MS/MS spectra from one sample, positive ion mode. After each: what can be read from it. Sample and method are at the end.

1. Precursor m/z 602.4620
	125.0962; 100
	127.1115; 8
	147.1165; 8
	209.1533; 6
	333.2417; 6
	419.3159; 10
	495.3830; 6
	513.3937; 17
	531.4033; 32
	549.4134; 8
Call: Ion formula probably C33H64NO8+. Retention 362 s.
Peaks:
  125.0962: C8H13O+
  127.1115: C8H15O+
  147.1165: C11H15+
  209.1533: C13H21O2+
  513.3937: C33H53O4+
  531.4033: C33H55O5+
  549.4134: C33H57O6+
Chance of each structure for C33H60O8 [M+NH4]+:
  0.14 PM-Toxin A, CCCCCC(O)CC(=O)CCCCCC(O)CC(=O)CCCCCC(O)CC(=O)CCCCCC(O)CC(C)=O
  0.13 Antibiotic X 14889A, CCC(C(=O)C(C)C(O)C(C)C1OC(O)(CC)C(C)CC1C)C1OC(C)(C2(O)OC(CC)(C(C)O)CC2C)CC1C
  0.73 something else

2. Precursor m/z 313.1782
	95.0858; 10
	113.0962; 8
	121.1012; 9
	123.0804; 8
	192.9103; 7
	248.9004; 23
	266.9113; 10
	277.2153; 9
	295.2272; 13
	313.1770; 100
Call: Ion formula probably C18H26NaO3+. Another ion of the same compound would help confirm this. Retention 368 s.
Peaks:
  95.0858: C7H11+
  113.0962: C7H13O+
  121.1012: C9H13+
  123.0804: C8H11O+
  313.1770: C18H26NaO3+ precursor

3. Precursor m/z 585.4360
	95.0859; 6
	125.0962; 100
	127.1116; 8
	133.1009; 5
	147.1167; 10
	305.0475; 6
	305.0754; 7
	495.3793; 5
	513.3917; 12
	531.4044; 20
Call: Ion formula probably C33H61O8+. Retention 369 s.
Peaks:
  95.0859: C7H11+
  125.0962: C8H13O+
  127.1116: C8H15O+
  133.1009: C10H13+
  147.1167: C11H15+
  513.3917: C33H53O4+
  531.4044: C33H55O5+
Chance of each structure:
  0.21 PM-Toxin A, CCCCCC(O)CC(=O)CCCCCC(O)CC(=O)CCCCCC(O)CC(=O)CCCCCC(O)CC(C)=O as [M+H]+
  0.11 Antibiotic X 14889A, CCC(C(=O)C(C)C(O)C(C)C1OC(O)(CC)C(C)CC1C)C1OC(C)(C2(O)OC(CC)(C(C)O)CC2C)CC1C as [M+H]+
  0.06 CCCCCC(O)CC(O)CC(O)CCCC(O)CC(=O)CCCCCC(O)CC(=O)CCCCCC(O)CC(C)=O as [M+H-H2O]+
  0.05 CCCCC1OC1(C)C(O)C(C)C=C(C)CCC(O)C(C)C(O)C(C)C(O)C(C)C1OC(C(C)C(=O)O)CCC1C as [M+H]+ (in silico)
  0.57 something else

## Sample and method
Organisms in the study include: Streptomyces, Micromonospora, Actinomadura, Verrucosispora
Acquired on: Q Exactive
Preparation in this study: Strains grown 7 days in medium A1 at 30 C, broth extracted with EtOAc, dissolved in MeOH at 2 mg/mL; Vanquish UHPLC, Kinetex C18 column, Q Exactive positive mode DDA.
Medium: medium A1
Strain: PTE-021
Extract: ethyl acetate
Method: Q Exactive, C18, positive mode
Material: bacterial culture crude extract
Time: 7 days
Dataset: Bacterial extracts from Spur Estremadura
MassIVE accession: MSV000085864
